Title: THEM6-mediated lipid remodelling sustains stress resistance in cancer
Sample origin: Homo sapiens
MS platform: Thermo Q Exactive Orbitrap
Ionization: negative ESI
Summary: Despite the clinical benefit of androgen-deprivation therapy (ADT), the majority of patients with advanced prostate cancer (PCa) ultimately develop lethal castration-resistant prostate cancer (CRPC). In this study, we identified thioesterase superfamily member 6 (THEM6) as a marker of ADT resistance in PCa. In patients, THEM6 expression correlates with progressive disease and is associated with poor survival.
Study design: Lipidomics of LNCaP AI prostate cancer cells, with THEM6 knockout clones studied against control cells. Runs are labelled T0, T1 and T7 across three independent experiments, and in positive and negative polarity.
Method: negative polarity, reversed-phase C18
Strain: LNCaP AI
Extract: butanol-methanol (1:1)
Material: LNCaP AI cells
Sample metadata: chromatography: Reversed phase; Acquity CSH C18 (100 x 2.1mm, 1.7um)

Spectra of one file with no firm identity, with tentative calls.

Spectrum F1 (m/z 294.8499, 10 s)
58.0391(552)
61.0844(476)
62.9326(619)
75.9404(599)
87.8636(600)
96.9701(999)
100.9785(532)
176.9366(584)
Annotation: Likely inorganic or metal-containing ion.

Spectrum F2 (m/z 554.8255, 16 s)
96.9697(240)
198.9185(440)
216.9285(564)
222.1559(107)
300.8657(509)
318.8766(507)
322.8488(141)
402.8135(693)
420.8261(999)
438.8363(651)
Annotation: Likely inorganic or metal-containing ion.

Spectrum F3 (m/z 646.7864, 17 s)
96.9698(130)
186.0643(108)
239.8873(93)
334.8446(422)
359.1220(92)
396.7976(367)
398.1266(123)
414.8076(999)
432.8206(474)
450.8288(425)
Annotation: Likely inorganic or metal-containing ion.
